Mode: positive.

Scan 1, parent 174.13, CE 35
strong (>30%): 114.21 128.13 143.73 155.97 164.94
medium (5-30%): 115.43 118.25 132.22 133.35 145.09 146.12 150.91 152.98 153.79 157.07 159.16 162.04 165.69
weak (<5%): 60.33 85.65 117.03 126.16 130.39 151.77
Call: Ion formula probably C9H20NS+. This spectrum alone may not be enough to confirm it. Retention time: 751 s.

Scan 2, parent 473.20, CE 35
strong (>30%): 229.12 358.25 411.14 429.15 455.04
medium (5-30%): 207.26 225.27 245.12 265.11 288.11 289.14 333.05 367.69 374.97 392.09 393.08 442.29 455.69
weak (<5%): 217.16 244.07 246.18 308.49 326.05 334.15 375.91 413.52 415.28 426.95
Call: Ion formula probably C22H33O11+. This spectrum alone may not be enough to confirm it. Retention time: 1037 s.

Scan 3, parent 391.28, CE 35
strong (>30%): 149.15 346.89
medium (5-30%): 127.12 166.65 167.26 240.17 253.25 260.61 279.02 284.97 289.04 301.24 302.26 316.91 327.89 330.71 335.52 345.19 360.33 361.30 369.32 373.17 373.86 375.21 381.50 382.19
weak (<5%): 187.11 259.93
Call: Ion formula probably C24H39O4+. This spectrum alone may not be enough to confirm it. Retention time: 889 s.

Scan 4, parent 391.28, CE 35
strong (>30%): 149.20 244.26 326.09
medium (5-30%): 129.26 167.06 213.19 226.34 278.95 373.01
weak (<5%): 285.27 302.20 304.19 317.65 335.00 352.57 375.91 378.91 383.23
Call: Ion formula probably C24H39O4+. This spectrum alone may not be enough to confirm it. Retention time: 941 s.

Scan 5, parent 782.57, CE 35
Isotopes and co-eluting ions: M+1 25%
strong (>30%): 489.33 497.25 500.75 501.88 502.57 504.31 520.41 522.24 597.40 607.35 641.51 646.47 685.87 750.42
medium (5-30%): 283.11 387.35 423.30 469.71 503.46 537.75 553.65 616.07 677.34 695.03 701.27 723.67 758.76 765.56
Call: Ion formula probably C44H81NO8P+. This spectrum alone may not be enough to confirm it. Retention time: 2337 s.

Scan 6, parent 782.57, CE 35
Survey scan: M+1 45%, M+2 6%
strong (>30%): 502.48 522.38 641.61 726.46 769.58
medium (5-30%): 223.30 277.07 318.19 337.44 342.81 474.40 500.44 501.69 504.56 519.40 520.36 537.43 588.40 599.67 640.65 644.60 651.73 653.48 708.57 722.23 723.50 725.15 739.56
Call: A weak lead: PC 36:4, C44H80NO8P, [M+H]+. This spectrum alone may not be enough to confirm it. Retention time: 3067 s.

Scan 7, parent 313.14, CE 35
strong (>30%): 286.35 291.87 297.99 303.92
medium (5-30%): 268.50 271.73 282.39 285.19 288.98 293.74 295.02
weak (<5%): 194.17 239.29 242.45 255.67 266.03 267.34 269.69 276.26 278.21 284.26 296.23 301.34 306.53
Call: Ion formula probably C14H21N2O6+. This spectrum alone may not be enough to confirm it. Retention time: 908 s.

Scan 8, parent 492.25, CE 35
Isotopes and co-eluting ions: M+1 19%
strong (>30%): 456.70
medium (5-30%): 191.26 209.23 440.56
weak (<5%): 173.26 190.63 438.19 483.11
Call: Ion formula probably C22H38NO11+. This spectrum alone may not be enough to confirm it. Retention time: 1344 s.

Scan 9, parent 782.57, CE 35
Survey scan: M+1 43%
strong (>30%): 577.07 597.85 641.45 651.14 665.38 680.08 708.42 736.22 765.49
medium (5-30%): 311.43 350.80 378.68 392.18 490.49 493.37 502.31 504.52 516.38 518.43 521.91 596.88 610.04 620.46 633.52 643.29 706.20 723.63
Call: Ion formula probably C44H81NO8P+. This spectrum alone may not be enough to confirm it. Retention time: 2062 s.

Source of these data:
Study organism: Spinacia oleracea
Instrument: LTQ-FT (Thermo Fisher Scientific)
Sample metadata: tissue: leaf; organism: Spinacia oleracea; cultivar: Wasesaradaakari
Data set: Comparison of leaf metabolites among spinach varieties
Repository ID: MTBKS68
